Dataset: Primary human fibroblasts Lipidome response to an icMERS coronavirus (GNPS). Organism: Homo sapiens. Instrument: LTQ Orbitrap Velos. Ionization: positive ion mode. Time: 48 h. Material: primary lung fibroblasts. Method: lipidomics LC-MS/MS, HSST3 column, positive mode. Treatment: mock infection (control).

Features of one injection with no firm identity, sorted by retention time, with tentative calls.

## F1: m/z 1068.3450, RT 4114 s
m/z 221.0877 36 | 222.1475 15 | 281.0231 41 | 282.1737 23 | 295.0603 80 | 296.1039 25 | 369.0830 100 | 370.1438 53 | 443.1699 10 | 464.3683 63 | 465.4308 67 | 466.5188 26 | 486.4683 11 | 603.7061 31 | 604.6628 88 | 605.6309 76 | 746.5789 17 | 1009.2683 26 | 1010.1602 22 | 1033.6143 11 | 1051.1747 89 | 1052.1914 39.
Reads as siloxane background ion. This scan alone may not settle the call.

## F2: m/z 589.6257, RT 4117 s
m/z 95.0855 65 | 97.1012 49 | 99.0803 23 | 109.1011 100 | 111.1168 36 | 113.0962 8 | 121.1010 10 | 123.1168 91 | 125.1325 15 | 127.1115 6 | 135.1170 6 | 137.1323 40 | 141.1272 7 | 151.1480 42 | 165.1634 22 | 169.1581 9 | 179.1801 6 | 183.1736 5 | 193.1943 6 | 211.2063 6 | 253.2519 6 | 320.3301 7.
Ion formula probably C41H81O+.
Annotated peaks: 95.0855 C7H11+ | 97.1012 C7H13+ | 99.0803 C6H11O+ | 109.1011 C8H13+ | 111.1168 C8H15+ | 113.0962 C7H13O+ | 121.1010 C9H13+ | 123.1168 C9H15+ | 125.1325 C9H17+ | 127.1115 C8H15O+ | 135.1170 C10H15+ | 137.1323 C10H17+ | 141.1272 C9H17O+ | 151.1480 C11H19+ | 165.1634 C12H21+ | 169.1581 C11H21O+ | 179.1801 C13H23+ | 183.1736 C12H23O+ | 193.1943 C14H25+ | 211.2063 C14H27O+ | 253.2519 C17H33O+

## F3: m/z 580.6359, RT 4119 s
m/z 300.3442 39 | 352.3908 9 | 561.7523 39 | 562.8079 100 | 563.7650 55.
Composition C39H82NO+; not identified further. This scan alone may not settle the call.

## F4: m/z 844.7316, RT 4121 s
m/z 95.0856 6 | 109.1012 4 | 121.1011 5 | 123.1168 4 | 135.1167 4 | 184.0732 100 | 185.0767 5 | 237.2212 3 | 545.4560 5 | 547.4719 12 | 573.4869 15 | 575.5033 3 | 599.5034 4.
A weak lead: SM 44:1;O2, C49H99N2O6P, [M+H]+. What was isolated is the M+1 isotope of that ion.

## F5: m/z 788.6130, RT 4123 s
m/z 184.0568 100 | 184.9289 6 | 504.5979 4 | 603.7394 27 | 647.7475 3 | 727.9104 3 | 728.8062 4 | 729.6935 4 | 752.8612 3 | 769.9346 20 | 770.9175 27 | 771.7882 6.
Ion formula probably C44H87NO8P+. This scan alone may not settle the call.

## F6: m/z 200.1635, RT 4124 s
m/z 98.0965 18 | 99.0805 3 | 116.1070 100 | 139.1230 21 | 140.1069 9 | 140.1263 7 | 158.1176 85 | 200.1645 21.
Ion C11H22NO2+, likely [M+H]+ of C11H21NO2; structure open.
Annotated peaks: 98.0965 C6H12N+ | 116.1070 C6H14NO+ | 140.1069 C8H14NO+ | 158.1176 C8H16NO2+ | 200.1645 precursor

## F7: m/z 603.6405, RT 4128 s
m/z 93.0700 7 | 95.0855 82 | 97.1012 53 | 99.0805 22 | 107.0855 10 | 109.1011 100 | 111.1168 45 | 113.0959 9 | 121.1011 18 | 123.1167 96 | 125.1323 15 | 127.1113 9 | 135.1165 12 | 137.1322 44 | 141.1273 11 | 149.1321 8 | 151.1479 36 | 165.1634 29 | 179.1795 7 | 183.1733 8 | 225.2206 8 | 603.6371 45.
Ion formula probably C42H83O+.
Annotated peaks: 93.0700 C7H9+ | 95.0855 C7H11+ | 97.1012 C7H13+ | 99.0805 C6H11O+ | 107.0855 C8H11+ | 109.1011 C8H13+ | 111.1168 C8H15+ | 113.0959 C7H13O+ | 121.1011 C9H13+ | 123.1167 C9H15+ | 125.1323 C9H17+ | 127.1113 C8H15O+ | 135.1165 C10H15+ | 137.1322 C10H17+ | 141.1273 C9H17O+ | 149.1321 C11H17+ | 151.1479 C11H19+ | 165.1634 C12H21+ | 179.1795 C13H23+ | 183.1733 C12H23O+ | 225.2206 C15H29O+ | 603.6371 precursor

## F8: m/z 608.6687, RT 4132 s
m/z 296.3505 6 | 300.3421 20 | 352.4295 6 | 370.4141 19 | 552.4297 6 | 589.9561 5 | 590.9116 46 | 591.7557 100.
Reads as inorganic or metal-containing ion.

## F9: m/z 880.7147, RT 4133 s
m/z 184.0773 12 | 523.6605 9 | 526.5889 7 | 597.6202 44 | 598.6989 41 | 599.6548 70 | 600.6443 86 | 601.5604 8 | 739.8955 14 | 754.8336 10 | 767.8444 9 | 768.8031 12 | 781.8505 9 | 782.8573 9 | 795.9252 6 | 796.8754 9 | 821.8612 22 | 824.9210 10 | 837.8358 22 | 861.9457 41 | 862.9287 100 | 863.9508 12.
Composition C52H99NO7P+; not identified further. This scan alone may not settle the call.

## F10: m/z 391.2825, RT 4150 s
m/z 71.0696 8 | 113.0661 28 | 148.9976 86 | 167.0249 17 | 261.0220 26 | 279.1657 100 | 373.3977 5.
Ion formula probably C24H39O4+. This scan alone may not settle the call. Some main peaks are unassigned, so the spectrum may be mixed.

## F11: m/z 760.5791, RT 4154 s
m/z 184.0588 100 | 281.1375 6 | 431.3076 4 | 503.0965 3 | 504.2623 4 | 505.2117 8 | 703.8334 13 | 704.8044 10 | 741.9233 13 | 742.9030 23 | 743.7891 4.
A weak lead: PC 34:1, C42H82NO8P, [M+H]+. This scan alone may not settle the call.
Annotated peaks: 184.0588 C8H10NO4+ | 281.1375 C15H21O5+

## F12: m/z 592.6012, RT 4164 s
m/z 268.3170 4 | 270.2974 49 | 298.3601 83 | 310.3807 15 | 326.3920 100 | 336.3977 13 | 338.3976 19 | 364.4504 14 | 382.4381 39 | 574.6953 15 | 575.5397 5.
Ion formula probably C39H78NO2+. This scan alone may not settle the call.

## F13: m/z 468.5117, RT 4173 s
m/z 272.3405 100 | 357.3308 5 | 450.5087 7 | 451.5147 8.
Composition C31H66NO+; not identified further. This scan alone may not settle the call. Some main peaks are unassigned, so the spectrum may be mixed.

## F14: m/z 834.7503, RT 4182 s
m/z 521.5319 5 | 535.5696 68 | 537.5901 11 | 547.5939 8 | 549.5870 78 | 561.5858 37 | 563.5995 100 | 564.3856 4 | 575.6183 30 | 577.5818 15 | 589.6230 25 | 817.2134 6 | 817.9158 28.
Composition C52H100NO6+; not identified further. This scan alone may not settle the call.
Annotated peaks: 521.5319 C35H69O2+ | 575.6183 C40H79O+ | 589.6230 C41H81O+

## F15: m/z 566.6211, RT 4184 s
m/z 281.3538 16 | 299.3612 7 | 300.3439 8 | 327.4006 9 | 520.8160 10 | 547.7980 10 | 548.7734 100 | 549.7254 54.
Ion formula probably C38H80NO+. This scan alone may not settle the call.

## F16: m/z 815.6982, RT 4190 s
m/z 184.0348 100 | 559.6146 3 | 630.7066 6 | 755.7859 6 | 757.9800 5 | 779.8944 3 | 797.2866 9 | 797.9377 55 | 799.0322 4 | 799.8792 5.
Ion formula probably C47H96N2O6P+.
Annotated peaks: 184.0348 C4H11NO5P+

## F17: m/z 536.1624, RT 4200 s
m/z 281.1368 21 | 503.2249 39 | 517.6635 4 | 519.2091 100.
Reads as siloxane background ion. This scan alone may not settle the call.

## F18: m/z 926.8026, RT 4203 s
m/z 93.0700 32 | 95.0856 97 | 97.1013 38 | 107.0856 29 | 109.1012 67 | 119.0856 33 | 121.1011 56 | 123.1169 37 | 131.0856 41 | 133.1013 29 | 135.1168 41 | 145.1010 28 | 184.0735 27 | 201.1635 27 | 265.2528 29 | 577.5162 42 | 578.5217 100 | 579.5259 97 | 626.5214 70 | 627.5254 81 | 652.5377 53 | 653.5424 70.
Ion formula probably C59H106NO6+. What was isolated is the M+2 isotope of that ion.

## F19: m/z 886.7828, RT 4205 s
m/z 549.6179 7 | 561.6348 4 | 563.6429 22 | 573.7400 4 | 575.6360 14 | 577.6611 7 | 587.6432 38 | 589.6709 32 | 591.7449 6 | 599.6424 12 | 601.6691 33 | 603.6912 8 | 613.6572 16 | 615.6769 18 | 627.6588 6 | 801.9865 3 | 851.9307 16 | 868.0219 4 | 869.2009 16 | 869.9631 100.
Ion formula probably C56H104NO6+.
Annotated peaks: 563.6429 C40H83+ | 577.6611 C41H85+ | 587.6432 C42H83+ | 589.6709 C42H85+ | 599.6424 C43H83+ | 601.6691 C43H85+ | 615.6769 C44H87+

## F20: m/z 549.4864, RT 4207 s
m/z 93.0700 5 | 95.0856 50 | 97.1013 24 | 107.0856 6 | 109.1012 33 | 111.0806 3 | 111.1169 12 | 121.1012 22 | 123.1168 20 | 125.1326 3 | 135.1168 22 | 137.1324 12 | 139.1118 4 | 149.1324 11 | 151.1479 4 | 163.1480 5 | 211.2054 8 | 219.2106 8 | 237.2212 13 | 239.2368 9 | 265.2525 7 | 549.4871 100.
Ion formula probably C35H65O4+. This scan alone may not settle the call.
Annotated peaks: 93.0700 C7H9+ | 95.0856 C7H11+ | 97.1013 C7H13+ | 107.0856 C8H11+ | 109.1012 C8H13+ | 111.0806 C7H11O+ | 111.1169 C8H15+ | 121.1012 C9H13+ | 123.1168 C9H15+ | 125.1326 C9H17+ | 135.1168 C10H15+ | 137.1324 C10H17+ | 139.1118 C9H15O+ | 149.1324 C11H17+ | 151.1479 C11H19+ | 163.1480 C12H19+ | 211.2054 C14H27O+ | 219.2106 C16H27+ | 237.2212 C16H29O+ | 239.2368 C16H31O+ | 265.2525 C18H33O+ | 549.4871 precursor

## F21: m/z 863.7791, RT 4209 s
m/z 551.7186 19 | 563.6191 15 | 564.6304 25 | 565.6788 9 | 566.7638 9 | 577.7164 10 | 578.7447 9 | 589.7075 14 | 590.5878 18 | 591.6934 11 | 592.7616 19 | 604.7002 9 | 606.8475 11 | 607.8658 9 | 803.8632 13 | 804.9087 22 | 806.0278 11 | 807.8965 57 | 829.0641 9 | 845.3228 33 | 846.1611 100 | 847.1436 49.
Ion formula probably C53H103N2O6+. Another ion of the same compound would help confirm this.

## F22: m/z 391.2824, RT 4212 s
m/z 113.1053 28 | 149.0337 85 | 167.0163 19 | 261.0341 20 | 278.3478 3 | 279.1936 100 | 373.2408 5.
Ion formula probably C24H39O4+. This scan alone may not settle the call. Some main peaks are unassigned, so the spectrum may be mixed.
